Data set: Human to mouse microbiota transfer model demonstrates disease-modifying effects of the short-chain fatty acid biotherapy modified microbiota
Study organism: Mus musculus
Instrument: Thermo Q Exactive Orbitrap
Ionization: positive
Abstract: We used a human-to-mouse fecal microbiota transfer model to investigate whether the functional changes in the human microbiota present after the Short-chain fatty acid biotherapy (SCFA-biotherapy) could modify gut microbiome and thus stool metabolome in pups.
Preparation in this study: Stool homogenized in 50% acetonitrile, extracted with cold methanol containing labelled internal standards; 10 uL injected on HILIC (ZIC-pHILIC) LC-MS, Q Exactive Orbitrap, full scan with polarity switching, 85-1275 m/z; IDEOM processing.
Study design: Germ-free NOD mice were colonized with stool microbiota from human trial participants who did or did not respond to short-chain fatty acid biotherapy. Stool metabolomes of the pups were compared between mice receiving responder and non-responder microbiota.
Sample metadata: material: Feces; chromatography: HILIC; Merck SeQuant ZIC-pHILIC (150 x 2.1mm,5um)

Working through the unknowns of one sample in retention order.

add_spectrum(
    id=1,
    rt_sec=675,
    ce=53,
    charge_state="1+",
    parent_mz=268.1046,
    peakList=[(60.045,4),(69.034,3),(70.065,6,"C4H8N+"),(80.050,3),(84.081,6,"C5H10N+"),(91.054,3),(95.049,2),(95.061,3),(99.044,3),(108.044,2),(110.035,4,"C4H4N3O+"),(110.071,3),(117.055,2),(119.036,7,"C5H3N4+"),(135.030,2),(136.062,100,"C5H6N5+"),(137.046,38,"C5H5N4O+"),(137.067,5),(152.057,38,"C5H6N5O+"),(153.041,6,"C5H5N4O2+"),(182.082,5),(205.098,2),(223.108,2),(251.103,4),(268.105,14,"C10H14N5O4+ precursor")]
)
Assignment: Tentatively Adenosine, Nc1ncnc2c1ncn2C1OC(CO)C(O)C1O (C10H13N5O4, [M+H]+). Confidence 0.62.
Candidates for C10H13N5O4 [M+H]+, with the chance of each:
62% Adenosine, Nc1ncnc2c1ncn2C1OC(CO)C(O)C1O
3% 2'-Deoxyguanosine, N=c1nc(O)c2ncn(C3CC(O)C(CO)O3)c2[nH]1
35% not listed

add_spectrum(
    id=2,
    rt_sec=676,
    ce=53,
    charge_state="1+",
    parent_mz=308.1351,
    peakList=[(67.054,9,"C5H7+"),(68.050,21,"C4H6N+"),(69.034,14,"C4H5O+"),(70.065,32,"C4H8N+"),(72.081,8,"C4H10N+"),(80.050,15,"C5H6N+"),(81.034,45,"C5H5O+"),(82.065,10,"C5H8N+"),(84.045,15,"C4H6NO+"),(84.081,51,"C5H10N+"),(85.029,8,"C4H5O2+"),(91.054,10,"C7H7+"),(94.065,8,"C6H8N+"),(95.060,8),(96.045,12,"C5H6NO+"),(97.029,9,"C5H5O2+"),(98.060,8,"C5H8NO+"),(110.060,8,"C6H8NO+"),(111.044,8,"C6H7O2+"),(114.055,11,"C5H8NO2+"),(127.039,14,"C6H7O3+"),(129.055,8,"C6H9O3+"),(130.086,16,"C6H12NO2+"),(142.050,18,"C6H8NO3+"),(144.066,11,"C6H10NO3+"),(146.082,10,"C6H12NO3+"),(154.087,14,"C8H12NO2+"),(158.082,8,"C7H12NO3+"),(202.098,17),(224.092,8,"C11H14NO4+ loss of CH8O4"),(242.103,10,"C11H16NO5+ loss of CH6O3"),(272.113,35,"C12H18NO6+ loss of 2 H2O"),(290.124,100,"C12H20NO7+ loss of H2O"),(291.098,12),(291.128,15),(308.135,48,"C12H22NO8+ precursor")]
)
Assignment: Likely formula C12H21NO8 ([M+H]+, ion C12H22NO8+). Confidence 0.76.

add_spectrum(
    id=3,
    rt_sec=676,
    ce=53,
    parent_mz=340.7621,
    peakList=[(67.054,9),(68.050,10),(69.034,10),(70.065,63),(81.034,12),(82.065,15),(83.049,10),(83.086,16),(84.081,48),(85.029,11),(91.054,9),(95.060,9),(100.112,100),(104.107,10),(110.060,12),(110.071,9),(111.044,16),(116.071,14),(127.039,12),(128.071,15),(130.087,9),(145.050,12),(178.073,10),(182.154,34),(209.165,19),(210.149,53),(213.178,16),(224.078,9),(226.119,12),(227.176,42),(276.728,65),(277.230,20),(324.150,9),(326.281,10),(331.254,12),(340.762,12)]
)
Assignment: By mass alone: 130.087 C6H12NO2+, 128.071 C6H10NO2+, 127.039 C6H7O3+, 116.071 C5H10NO2+, 111.044 C6H7O2+, 110.071 C5H8N3+, 110.060 C6H8NO+, 104.107 C5H14NO+, 100.112 C6H14N+, 95.060 C5H7N2+, 91.054 C7H7+, 85.029 C4H5O2+, 84.081 C5H10N+, 83.086 C6H11+, 83.049 C5H7O+, 82.065 C5H8N+, 81.034 C5H5O+, 70.065 C4H8N+, 69.034 C4H5O+, 68.050 C4H6N+, 67.054 C5H7+. Possible markers: 84.081 (lysine or pipecolate immonium), 70.065 (proline immonium). The spectrum may be mixed.

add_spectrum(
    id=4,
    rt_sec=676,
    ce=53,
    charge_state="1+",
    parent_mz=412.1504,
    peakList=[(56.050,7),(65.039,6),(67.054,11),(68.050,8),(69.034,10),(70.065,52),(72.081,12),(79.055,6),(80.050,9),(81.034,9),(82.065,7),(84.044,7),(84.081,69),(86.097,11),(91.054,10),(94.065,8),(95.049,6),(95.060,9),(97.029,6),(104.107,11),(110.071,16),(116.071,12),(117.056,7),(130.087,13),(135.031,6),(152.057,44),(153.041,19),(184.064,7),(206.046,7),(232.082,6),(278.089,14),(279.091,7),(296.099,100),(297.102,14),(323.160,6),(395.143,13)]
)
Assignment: By mass alone: 135.031 C5H3N4O+, 130.087 C6H12NO2+, 116.071 C5H10NO2+, 110.071 C5H8N3+, 104.107 C5H14NO+, 97.029 C5H5O2+, 95.060 C5H7N2+, 95.049 C6H7O+, 94.065 C6H8N+, 91.054 C7H7+, 86.097 C5H12N+, 84.081 C5H10N+, 84.044 C4H6NO+, 82.065 C5H8N+, 81.034 C5H5O+, 80.050 C5H6N+, 79.055 C6H7+, 72.081 C4H10N+, 70.065 C4H8N+, 69.034 C4H5O+, 68.050 C4H6N+, 67.054 C5H7+, 65.039 C5H5+, 56.050 C3H6N+. Possible markers: 110.071 (histidine immonium), 84.081 (lysine or pipecolate immonium), 70.065 (proline immonium). The spectrum may be mixed.

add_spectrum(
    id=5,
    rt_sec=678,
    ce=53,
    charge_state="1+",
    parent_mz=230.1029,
    peakList=[(56.050,12,"C3H6N+"),(68.050,8,"C4H6N+"),(69.034,12,"C4H5O+"),(70.065,58,"C4H8N+"),(72.081,10,"C4H10N+"),(74.060,17,"C3H8NO+"),(80.050,9,"C5H6N+"),(81.034,6,"C5H5O+"),(84.081,11,"C5H10N+"),(86.060,19,"C4H8NO+"),(87.044,17,"C4H7O2+"),(93.057,6,"C6H7N+•"),(94.065,17,"C6H8N+"),(96.081,7,"C6H10N+"),(99.055,10),(110.060,6,"C6H8NO+"),(112.051,9),(114.066,34),(122.060,11,"C7H8NO+"),(124.040,11,"C6H6NO2+"),(138.055,12,"C7H8NO2+ loss of C3H8O3"),(138.091,8,"C8H12NO+ loss of C2H4O4"),(139.087,11),(142.087,13,"C7H12NO2+ loss of C3H4O3"),(151.064,7,"C8H9NO2+•"),(152.071,15,"C8H10NO2+ loss of C2H6O3"),(164.071,9,"C9H10NO2+ loss of CH6O3"),(166.086,7,"C9H12NO2+ loss of CH2O2 + H2O"),(167.082,7),(184.110,13),(194.080,8),(195.078,6),(211.108,6),(212.092,27,"C10H14NO4+ loss of H2O"),(212.106,11),(230.103,100,"C10H16NO5+ precursor")]
)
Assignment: Ion formula probably C10H16NO5+. The call may need more than this one scan. Confidence 0.82. The spectrum may be mixed.

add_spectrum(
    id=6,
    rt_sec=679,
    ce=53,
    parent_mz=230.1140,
    peakList=[(56.050,13,"C3H6N+"),(58.065,8,"C3H8N+"),(65.039,7,"C5H5+"),(68.050,10,"C4H6N+"),(69.034,14,"C4H5O+"),(70.065,74,"C4H8N+"),(72.081,12,"C4H10N+"),(74.060,21,"C3H8NO+"),(80.050,9,"C5H6N+"),(81.034,9,"C5H5O+"),(84.081,11,"C5H10N+"),(86.060,24,"C4H8NO+"),(87.044,21,"C4H7O2+"),(93.058,8,"C6H7N+•"),(94.065,20,"C6H8N+"),(99.055,15,"C4H7N2O+"),(110.060,7,"C6H8NO+"),(112.051,10,"C4H6N3O+"),(114.066,43,"C4H8N3O+"),(122.060,14,"C7H8NO+"),(124.040,17,"C6H6NO2+"),(138.055,19,"C7H8NO2+ loss of C2H8N2O2"),(138.092,10,"C8H12NO+ loss of CH4N2O3"),(139.087,12,"C7H11N2O+ loss of C2H5NO3"),(142.087,18,"C7H12NO2+ loss of C2H4N2O2"),(151.063,8,"C8H9NO2+•"),(152.071,19,"C8H10NO2+ loss of CH6N2O2"),(164.071,16),(166.086,9),(167.082,10,"C8H11N2O2+ loss of CH5NO2"),(177.054,9),(184.110,16),(194.080,12),(212.092,39),(212.107,10),(230.114,100,"C9H16N3O4+ precursor")]
)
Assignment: Ion formula probably C9H16N3O4+. Confidence 0.82. The spectrum may be mixed.

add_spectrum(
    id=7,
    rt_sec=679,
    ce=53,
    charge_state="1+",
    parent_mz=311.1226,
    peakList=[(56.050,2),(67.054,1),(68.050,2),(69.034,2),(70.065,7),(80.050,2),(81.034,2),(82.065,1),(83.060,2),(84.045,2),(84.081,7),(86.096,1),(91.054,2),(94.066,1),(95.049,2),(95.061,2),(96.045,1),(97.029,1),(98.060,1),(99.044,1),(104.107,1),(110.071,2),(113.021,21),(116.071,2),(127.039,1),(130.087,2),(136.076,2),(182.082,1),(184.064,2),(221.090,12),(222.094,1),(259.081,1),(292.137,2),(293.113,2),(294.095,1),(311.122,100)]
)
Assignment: By mass alone: 136.076 C8H10NO+, 130.087 C6H12NO2+, 127.039 C6H7O3+, 116.071 C5H10NO2+, 110.071 C5H8N3+, 104.107 C5H14NO+, 99.044 C5H7O2+, 98.060 C5H8NO+, 97.029 C5H5O2+, 96.045 C5H6NO+, 95.061 C5H7N2+, 95.049 C6H7O+, 94.066 C6H8N+, 91.054 C7H7+, 86.096 C5H12N+, 84.081 C5H10N+, 84.045 C4H6NO+, 83.060 C4H7N2+, 82.065 C5H8N+, 81.034 C5H5O+, 80.050 C5H6N+, 70.065 C4H8N+, 69.034 C4H5O+, 68.050 C4H6N+, 67.054 C5H7+, 56.050 C3H6N+. Possible markers: 84.081 (lysine or pipecolate immonium), 70.065 (proline immonium). Tentative formulas, best first: C12H20N2NaO6+, score 0.14.

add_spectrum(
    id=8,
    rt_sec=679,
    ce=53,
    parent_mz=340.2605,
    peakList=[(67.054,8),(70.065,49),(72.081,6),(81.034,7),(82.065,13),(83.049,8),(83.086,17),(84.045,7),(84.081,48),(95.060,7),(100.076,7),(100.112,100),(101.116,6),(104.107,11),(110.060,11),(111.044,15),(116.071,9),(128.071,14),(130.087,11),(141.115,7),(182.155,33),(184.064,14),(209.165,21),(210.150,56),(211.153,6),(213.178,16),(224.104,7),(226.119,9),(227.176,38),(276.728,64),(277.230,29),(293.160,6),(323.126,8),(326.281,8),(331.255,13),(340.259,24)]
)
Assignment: By mass alone: 130.087 C6H12NO2+, 128.071 C6H10NO2+, 116.071 C5H10NO2+, 111.044 C6H7O2+, 110.060 C6H8NO+, 104.107 C5H14NO+, 100.112 C6H14N+, 100.076 C5H10NO+, 95.060 C5H7N2+, 84.081 C5H10N+, 84.045 C4H6NO+, 83.086 C6H11+, 83.049 C5H7O+, 82.065 C5H8N+, 81.034 C5H5O+, 72.081 C4H10N+, 70.065 C4H8N+, 67.054 C5H7+. Possible markers: 84.081 (lysine or pipecolate immonium), 70.065 (proline immonium).

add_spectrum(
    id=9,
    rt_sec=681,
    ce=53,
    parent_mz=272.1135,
    peakList=[(56.050,15,"C3H6N+"),(68.050,13,"C4H6N+"),(69.034,21,"C4H5O+"),(70.065,29,"C4H8N+"),(80.050,17,"C5H6N+"),(81.034,8,"C5H5O+"),(82.065,13,"C5H8N+"),(83.060,10),(84.081,31,"C5H10N+"),(85.029,16,"C4H5O2+"),(86.060,10,"C4H8NO+"),(91.054,8,"C7H7+"),(94.065,12,"C6H8N+"),(95.060,8),(97.029,17,"C5H5O2+"),(110.060,16,"C6H8NO+"),(110.071,11),(111.056,8),(114.066,12),(122.060,9,"C7H8NO+"),(126.055,16,"C6H8NO2+"),(127.039,19,"C6H7O3+"),(128.071,8,"C6H10NO2+"),(130.087,11,"C6H12NO2+"),(145.050,11,"C6H9O4+"),(153.066,9),(163.061,17,"C6H11O5+"),(171.077,17),(174.088,9),(182.081,13,"C9H12NO3+ loss of C3H6O3"),(189.103,9),(235.108,24),(236.089,8),(254.101,24),(255.099,19),(272.112,100,"C12H18NO6+ precursor")]
)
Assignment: Ion formula probably C12H18NO6+. Confidence 0.60. The spectrum may be mixed.
Candidates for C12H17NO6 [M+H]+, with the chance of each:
21% P-aminophenyl-alpha-galactopyranoside, Nc1ccc(OC2OC(CO)C(O)C(O)C2O)cc1
79% not listed

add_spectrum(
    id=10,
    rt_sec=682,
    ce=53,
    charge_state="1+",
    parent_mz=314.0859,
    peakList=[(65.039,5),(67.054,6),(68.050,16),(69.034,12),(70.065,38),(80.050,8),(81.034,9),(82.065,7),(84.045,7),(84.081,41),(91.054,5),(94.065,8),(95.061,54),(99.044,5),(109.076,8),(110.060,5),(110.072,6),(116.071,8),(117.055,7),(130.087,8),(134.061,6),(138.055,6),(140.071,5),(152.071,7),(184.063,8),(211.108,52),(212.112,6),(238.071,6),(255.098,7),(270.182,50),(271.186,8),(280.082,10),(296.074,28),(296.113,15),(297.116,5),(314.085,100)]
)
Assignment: Mass differences fit H2O to 296.074. By mass alone: 152.071 C8H10NO2+, 140.071 C7H10NO2+, 138.055 C7H8NO2+, 130.087 C6H12NO2+, 117.055 C5H9O3+, 116.071 C5H10NO2+, 110.072 C5H8N3+, 110.060 C6H8NO+, 109.076 C6H9N2+, 99.044 C5H7O2+, 95.061 C5H7N2+, 94.065 C6H8N+, 91.054 C7H7+, 84.081 C5H10N+, 84.045 C4H6NO+, 82.065 C5H8N+, 81.034 C5H5O+, 80.050 C5H6N+, 70.065 C4H8N+, 69.034 C4H5O+, 68.050 C4H6N+, 67.054 C5H7+, 65.039 C5H5+. Possible markers: 84.081 (lysine or pipecolate immonium), 70.065 (proline immonium). The spectrum may be mixed.

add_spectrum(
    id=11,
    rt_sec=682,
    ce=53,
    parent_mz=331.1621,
    peakList=[(67.054,8,"C5H7+"),(68.050,12,"C4H6N+"),(69.034,11,"C4H5O+"),(70.065,84,"C4H8N+"),(72.081,11,"C4H10N+"),(79.054,7,"C6H7+"),(80.050,8,"C5H6N+"),(81.034,10,"C5H5O+"),(82.065,9,"C5H8N+"),(84.045,17,"C4H6NO+"),(84.081,84,"C5H10N+"),(86.060,7,"C4H8NO+"),(86.097,57,"C5H12N+"),(87.044,10,"C4H7O2+"),(91.054,7,"C7H7+"),(94.065,7,"C6H8N+"),(95.061,8,"C5H7N2+"),(102.055,7,"C4H8NO2+"),(111.044,7,"C6H7O2+"),(116.071,22,"C5H10NO2+"),(129.103,24,"C6H13N2O+"),(130.087,25,"C6H12NO2+"),(132.102,12,"C6H14NO2+"),(147.113,34,"C6H15N2O2+"),(152.071,12,"C8H10NO2+"),(157.134,19,"C8H17N2O+"),(158.081,7,"C7H12NO3+"),(173.093,9,"C7H13N2O3+"),(174.088,8,"C6H12N3O3+"),(200.091,9,"C7H12N4O3+•"),(226.119,19,"C10H16N3O3+"),(289.150,8,"C11H21N4O5+ loss of C2H2O"),(312.145,11),(313.145,11),(314.126,11),(331.161,100,"C13H23N4O6+ precursor")]
)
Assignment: Ion formula probably C13H23N4O6+. The call may need more than this one scan. Confidence 0.72. The spectrum may be mixed.

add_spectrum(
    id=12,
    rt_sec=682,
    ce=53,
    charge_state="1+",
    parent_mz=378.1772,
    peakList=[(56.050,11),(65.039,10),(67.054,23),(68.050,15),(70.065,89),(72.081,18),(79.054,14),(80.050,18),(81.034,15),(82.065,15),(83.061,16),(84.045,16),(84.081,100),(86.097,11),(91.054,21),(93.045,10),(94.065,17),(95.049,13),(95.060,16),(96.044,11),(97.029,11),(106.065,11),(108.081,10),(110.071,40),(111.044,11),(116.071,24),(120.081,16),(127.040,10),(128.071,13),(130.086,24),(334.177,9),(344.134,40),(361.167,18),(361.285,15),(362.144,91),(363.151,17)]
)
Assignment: By mass alone: 130.086 C6H12NO2+, 128.071 C6H10NO2+, 127.040 C6H7O3+, 120.081 C8H10N+, 116.071 C5H10NO2+, 111.044 C6H7O2+, 110.071 C5H8N3+, 108.081 C7H10N+, 106.065 C7H8N+, 97.029 C5H5O2+, 96.044 C5H6NO+, 95.060 C5H7N2+, 95.049 C6H7O+, 94.065 C6H8N+, 93.045 C5H5N2+, 91.054 C7H7+, 86.097 C5H12N+, 84.081 C5H10N+, 84.045 C4H6NO+, 83.061 C4H7N2+, 82.065 C5H8N+, 81.034 C5H5O+, 80.050 C5H6N+, 79.054 C6H7+, 72.081 C4H10N+, 70.065 C4H8N+, 68.050 C4H6N+, 67.054 C5H7+, 65.039 C5H5+, 56.050 C3H6N+. Possible markers: 120.081 (phenylalanine immonium), 110.071 (histidine immonium), 91.054 (benzyl or tropylium).

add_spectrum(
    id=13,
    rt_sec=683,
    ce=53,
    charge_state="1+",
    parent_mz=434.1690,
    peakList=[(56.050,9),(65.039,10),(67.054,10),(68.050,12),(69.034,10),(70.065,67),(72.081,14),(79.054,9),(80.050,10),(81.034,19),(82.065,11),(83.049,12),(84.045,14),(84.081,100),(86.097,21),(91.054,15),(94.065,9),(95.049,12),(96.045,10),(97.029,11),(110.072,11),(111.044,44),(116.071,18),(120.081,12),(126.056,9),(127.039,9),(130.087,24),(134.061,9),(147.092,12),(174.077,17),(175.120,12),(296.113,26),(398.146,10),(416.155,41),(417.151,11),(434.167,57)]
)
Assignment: By mass alone: 147.092 C9H11N2+, 130.087 C6H12NO2+, 127.039 C6H7O3+, 126.056 C6H8NO2+, 120.081 C8H10N+, 116.071 C5H10NO2+, 111.044 C6H7O2+, 110.072 C5H8N3+, 97.029 C5H5O2+, 96.045 C5H6NO+, 95.049 C6H7O+, 94.065 C6H8N+, 91.054 C7H7+, 86.097 C5H12N+, 84.081 C5H10N+, 84.045 C4H6NO+, 83.049 C5H7O+, 82.065 C5H8N+, 81.034 C5H5O+, 80.050 C5H6N+, 79.054 C6H7+, 72.081 C4H10N+, 70.065 C4H8N+, 69.034 C4H5O+, 68.050 C4H6N+, 67.054 C5H7+, 65.039 C5H5+, 56.050 C3H6N+. Possible markers: 91.054 (benzyl or tropylium), 86.097 (leucine or isoleucine immonium), 84.081 (lysine or pipecolate immonium). Tentative formulas, best first: C19H24N5O7+, score 0.14.

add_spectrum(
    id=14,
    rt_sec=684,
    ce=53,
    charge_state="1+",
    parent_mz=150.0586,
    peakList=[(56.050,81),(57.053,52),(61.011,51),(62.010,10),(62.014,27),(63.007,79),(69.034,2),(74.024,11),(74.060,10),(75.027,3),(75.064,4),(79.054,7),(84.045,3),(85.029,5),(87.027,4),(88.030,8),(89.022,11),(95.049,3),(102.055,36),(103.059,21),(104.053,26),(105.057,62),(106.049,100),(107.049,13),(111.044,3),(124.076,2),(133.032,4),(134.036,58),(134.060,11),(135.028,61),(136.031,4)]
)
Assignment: The ion is C5H12NO2S+. Much of the strong signal is not assigned to this ion.

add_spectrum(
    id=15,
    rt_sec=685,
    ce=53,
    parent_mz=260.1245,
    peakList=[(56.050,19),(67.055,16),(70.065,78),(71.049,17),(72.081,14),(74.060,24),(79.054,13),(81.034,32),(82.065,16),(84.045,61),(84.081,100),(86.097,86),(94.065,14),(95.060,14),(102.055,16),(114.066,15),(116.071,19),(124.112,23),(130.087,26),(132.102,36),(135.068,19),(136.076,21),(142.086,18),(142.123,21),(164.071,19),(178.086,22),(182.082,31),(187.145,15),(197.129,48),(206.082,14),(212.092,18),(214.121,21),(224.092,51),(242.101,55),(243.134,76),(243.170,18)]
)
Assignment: Tentative formulas, best first: C10H18N3O5+, score 0.83. If right, neutral C10H17N3O5, [M+H]+. Under C10H18N3O5+: fragments: 182.082 C9H12NO3+, 164.071 C9H10NO2+, 142.123 C8H16NO+, 142.086 C7H12NO2+, 136.076 C8H10NO+, 132.102 C6H14NO2+, 130.087 C6H12NO2+, 124.112 C8H14N+, 116.071 C5H10NO2+, 114.066 C4H8N3O+, 102.055 C4H8NO2+, 95.060 C5H7N2+, 94.065 C6H8N+, 86.097 C5H12N+, 84.081 C5H10N+, 84.045 C4H6NO+, 82.065 C5H8N+, 81.034 C5H5O+, 79.054 C6H7+, 74.060 C3H8NO+, 72.081 C4H10N+, 71.049 C4H7O+, 70.065 C4H8N+, 67.055 C5H7+, 56.050 C3H6N+. The spectrum may be mixed.
